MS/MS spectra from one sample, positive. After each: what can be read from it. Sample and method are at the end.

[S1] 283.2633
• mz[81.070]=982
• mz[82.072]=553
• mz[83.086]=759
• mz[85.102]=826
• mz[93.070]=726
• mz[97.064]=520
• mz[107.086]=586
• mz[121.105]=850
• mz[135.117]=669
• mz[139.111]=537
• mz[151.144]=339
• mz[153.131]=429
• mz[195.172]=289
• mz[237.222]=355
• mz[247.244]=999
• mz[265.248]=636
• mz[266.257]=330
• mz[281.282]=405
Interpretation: The ion is C18H35O2+. RT = 396 s

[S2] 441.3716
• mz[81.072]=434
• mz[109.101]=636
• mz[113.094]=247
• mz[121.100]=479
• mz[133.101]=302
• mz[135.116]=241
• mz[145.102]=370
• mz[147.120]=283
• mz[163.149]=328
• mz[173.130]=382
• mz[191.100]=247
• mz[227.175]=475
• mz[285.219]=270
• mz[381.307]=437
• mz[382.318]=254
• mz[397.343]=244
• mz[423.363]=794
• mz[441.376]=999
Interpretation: Candidate ion formulas, none certain: C30H49O2+ (34% of fragment height). If C30H49O2+: main product ions: 423.363 C30H47O+, 145.102 C11H13+, 133.101 C10H13+, 121.100 C9H13+, 109.101 C8H13+. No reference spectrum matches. RT = 427 s

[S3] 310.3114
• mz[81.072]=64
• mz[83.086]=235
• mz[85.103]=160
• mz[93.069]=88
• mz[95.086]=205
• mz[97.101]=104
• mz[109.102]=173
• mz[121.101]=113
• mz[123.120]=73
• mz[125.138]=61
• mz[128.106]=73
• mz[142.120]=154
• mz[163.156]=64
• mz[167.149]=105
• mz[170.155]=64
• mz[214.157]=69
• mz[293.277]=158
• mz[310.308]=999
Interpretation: Ion formula probably C20H40NO+. RT = 395 s

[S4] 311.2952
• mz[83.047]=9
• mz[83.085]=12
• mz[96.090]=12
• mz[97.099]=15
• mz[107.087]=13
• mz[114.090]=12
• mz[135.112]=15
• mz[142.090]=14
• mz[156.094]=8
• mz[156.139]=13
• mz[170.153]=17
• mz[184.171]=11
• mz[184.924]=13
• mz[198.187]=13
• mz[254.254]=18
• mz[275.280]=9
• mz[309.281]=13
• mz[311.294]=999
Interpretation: C20H39O2+; most likely C20H38O2 as [M+H]+. No structure assigned. RT = 400 s

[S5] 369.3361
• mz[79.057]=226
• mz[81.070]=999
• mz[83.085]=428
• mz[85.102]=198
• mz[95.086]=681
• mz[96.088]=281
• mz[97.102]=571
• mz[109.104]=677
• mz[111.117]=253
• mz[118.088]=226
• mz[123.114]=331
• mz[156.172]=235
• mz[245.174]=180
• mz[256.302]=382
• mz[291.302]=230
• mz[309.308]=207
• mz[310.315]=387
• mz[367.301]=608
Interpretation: The ion is C23H45O3+. RT = 397 s

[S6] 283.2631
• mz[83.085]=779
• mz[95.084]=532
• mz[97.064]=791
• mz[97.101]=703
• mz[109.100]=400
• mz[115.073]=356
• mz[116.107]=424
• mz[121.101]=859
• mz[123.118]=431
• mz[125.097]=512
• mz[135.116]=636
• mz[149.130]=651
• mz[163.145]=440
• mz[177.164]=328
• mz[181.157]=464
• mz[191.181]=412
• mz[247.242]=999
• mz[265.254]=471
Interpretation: The ion is C18H35O2+. RT = 394 s

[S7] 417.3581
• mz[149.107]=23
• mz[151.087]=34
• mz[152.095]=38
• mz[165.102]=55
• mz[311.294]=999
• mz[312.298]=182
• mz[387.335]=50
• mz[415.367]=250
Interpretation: C24H49O5+; most likely C24H48O5 as [M+H]+. No structure assigned. A better scan would help confirm this. RT = 406 s.
Candidates for C24H48O5 [M+H]+, with the chance of each: 2-[2-(2-hydroxyethoxy)ethoxy]ethyl octadecanoate, CCCCCCCCCCCCCCCCCC(=O)OCCOCCOCCO (0.30) | 2-[2-(2-hydroxyethoxy)ethoxy]ethyl 16-methylheptadecanoate, CC(C)CCCCCCCCCCCCCCC(=O)OCCOCCOCCO (0.18) | other (0.52)
Peak assignments: 311.294 C20H39O2+ (loss of C4H10O3)

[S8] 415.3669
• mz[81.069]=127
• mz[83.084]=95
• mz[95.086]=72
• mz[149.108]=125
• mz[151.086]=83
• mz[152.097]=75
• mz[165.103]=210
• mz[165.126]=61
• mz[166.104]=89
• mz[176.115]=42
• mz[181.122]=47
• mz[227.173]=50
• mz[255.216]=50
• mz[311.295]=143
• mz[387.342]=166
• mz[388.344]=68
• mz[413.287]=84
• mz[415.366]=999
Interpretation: By mass alone: 95.086 C7H11+, 81.069 C6H9+. No formula scored well. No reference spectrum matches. RT = 413 s

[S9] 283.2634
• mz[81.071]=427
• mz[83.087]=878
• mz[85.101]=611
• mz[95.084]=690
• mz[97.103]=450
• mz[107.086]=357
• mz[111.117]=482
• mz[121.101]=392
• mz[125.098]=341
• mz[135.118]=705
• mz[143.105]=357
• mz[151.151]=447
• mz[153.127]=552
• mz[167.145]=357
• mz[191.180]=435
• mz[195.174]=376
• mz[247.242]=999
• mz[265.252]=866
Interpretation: The ion is C18H35O2+. A better scan would help confirm this. RT = 394 s

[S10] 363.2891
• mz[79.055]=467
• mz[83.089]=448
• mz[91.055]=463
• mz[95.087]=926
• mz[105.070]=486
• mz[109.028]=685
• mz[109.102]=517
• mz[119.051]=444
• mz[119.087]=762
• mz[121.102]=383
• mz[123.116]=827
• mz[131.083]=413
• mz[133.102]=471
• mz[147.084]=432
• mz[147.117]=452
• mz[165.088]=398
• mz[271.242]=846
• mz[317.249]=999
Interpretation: Ion formula probably C23H39O3+. RT = 422 s

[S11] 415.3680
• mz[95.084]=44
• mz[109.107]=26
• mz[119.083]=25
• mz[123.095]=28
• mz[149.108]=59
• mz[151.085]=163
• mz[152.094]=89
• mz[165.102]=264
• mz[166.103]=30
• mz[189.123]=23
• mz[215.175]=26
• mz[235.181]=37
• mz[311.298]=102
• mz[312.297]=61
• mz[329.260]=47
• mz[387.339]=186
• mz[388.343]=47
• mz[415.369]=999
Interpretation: By mass alone: 165.102 C9H13N2O+. No formula scored well. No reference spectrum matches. RT = 404 s

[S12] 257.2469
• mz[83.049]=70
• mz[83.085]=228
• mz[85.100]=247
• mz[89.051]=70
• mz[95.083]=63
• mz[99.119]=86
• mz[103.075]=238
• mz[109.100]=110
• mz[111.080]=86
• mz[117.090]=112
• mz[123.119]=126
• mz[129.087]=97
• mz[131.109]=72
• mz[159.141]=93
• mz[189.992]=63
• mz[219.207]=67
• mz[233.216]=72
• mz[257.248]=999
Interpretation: C16H33O2+; most likely C16H32O2 as [M+H]+. No structure assigned. RT = 388 s

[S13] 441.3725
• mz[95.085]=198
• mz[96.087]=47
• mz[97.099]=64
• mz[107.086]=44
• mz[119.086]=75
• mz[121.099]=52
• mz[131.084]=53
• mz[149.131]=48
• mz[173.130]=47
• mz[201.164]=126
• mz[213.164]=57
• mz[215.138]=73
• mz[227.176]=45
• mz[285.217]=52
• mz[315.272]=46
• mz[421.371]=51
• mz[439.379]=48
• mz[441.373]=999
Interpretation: The ion is C30H49O2+. RT = 425 s

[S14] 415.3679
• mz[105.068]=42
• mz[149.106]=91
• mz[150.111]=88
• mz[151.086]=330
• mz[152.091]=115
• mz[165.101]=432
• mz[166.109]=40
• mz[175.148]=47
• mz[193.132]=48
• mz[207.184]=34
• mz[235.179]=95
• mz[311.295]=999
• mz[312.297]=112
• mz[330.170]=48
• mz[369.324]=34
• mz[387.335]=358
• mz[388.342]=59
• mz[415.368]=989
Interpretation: Precursor loses C2H4 to 387.335. By mass alone: 150.111 C6H16NO3+. No formula scored well. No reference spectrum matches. RT = 405 s

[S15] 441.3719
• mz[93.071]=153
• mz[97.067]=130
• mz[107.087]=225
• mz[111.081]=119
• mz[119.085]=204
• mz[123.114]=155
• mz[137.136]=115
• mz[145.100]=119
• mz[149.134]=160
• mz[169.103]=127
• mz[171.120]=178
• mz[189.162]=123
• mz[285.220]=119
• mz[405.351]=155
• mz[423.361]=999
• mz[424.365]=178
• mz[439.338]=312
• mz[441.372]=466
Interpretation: The ion is C30H49O2+. RT = 414 s

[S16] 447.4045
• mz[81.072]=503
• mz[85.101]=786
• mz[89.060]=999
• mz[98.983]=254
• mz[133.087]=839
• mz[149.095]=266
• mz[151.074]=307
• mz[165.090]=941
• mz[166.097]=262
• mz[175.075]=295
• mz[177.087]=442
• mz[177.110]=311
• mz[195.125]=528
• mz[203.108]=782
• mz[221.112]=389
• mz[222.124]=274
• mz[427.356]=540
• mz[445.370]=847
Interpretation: Ion formula probably C26H55O5+. A better scan would help confirm this. Much of the strong signal is not assigned to this ion. RT = 427 s

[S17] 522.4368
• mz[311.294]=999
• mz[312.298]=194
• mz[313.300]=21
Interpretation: The ion is C28H60NO7+. Much of the strong signal is not assigned to this ion. RT = 392 s

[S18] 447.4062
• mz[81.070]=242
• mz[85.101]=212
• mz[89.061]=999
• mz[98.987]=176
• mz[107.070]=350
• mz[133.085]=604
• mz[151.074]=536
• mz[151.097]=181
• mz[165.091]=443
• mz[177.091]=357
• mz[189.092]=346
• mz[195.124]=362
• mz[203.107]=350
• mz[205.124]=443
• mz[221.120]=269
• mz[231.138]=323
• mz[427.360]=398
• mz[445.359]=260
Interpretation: Ion formula probably C26H55O5+. A better scan would help confirm this. RT = 426 s

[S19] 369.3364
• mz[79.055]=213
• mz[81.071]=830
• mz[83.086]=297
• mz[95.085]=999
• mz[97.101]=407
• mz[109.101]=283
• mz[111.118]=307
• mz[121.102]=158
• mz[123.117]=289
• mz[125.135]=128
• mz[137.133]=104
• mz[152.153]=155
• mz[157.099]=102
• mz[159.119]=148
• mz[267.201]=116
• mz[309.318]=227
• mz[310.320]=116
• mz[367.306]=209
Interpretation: The ion is C23H45O3+. RT = 410 s

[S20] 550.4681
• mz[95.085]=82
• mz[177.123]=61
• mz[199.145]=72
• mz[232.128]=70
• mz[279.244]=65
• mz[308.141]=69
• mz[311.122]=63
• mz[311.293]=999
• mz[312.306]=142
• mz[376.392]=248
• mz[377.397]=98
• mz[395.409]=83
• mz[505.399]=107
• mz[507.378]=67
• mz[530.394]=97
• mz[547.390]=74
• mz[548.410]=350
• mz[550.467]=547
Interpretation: The ion is C30H64NO7+. A better scan would help confirm this. Much of the strong signal is not assigned to this ion. RT = 395 s

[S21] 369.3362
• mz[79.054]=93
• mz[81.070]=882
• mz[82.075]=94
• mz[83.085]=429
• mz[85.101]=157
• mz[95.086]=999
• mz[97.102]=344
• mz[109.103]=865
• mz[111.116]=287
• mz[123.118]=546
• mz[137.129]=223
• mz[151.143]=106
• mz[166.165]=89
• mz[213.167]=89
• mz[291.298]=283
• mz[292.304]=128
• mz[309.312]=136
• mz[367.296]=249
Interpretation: The ion is C23H45O3+. A better scan would help confirm this. RT = 411 s

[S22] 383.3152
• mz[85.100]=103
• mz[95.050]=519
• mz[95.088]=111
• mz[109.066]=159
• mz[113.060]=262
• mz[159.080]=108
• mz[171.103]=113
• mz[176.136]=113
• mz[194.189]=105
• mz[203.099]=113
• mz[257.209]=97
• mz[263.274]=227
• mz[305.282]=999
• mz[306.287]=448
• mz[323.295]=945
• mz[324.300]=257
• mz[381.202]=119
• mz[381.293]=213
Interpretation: Precursor loses C2H4O2 to 323.295. Candidate ion formulas, none certain: C23H43O4+ (46% of fragment height). Top candidate: [M+H]+ of C23H42O4. If C23H43O4+: fragments: 323.295 C21H39O2+, 305.282 C21H37O+, 263.274 C19H35+, 159.080 C11H11O+, 113.060 C6H9O2+, 95.050 C6H7O+. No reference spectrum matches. RT = 399 s

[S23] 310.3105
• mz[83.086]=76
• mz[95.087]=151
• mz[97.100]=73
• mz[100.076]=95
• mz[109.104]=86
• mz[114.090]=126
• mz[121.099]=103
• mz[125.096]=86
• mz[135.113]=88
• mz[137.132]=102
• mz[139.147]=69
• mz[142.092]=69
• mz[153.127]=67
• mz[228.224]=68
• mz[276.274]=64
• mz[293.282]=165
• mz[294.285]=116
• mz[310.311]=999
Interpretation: Tentatively the lipid FA 20:1 amide (C20H39NO, [M+H]+). RT = 398 s

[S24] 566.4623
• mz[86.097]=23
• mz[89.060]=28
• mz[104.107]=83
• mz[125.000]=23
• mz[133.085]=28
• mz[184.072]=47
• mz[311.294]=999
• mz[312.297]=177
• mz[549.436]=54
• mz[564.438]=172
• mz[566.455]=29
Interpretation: [M+NH4]+ of C30H60O8; a weak lead is CCCCCCCCCCCCCCCCCC(=O)OCCOCCOCCOCCOCCOCCO or something close to it. A better scan would help confirm this. RT = 387 s.
Candidates for C30H60O8 [M+NH4]+, with the chance of each: CCCCCCCCCCCCCCCCCC(=O)OCCOCCOCCOCCOCCOCCO (0.66) | other (0.34)
Peak assignments: 566.455 precursor | 549.436 C30H61O8+ (loss of NH3) | 311.294 C20H39O2+

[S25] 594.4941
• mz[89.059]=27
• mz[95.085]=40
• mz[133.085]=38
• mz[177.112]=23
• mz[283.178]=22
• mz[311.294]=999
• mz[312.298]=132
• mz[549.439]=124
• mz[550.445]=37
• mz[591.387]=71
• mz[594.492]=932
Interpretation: [M+NH4]+ of C32H64O8; a weak lead is CCCCCCCCCCCCCCCCCC(=O)OCCOCCOCCOCCOCCOCCOCC or something close to it. RT = 387 s.
Candidates for C32H64O8 [M+NH4]+, with the chance of each: CCCCCCCCCCCCCCCCCC(=O)OCCOCCOCCOCCOCCOCCOCC (0.60) | CCCCCCCCC=CCCCCCCCCOCCOCCOCCOCCOCCOCCOCCO (0.05) | other (0.35)
Peak assignments: 594.492 precursor | 311.294 C20H39O2+ | 95.085 C7H11+

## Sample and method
Organism: Homo sapiens
Acquired on: maXis
Method: RP C18 LC-MS/MS positive, maXis qTOF
Material: feces (swab extract)
Extract: 90% ethanol
Title: AMG 500 antibiotics 09222016
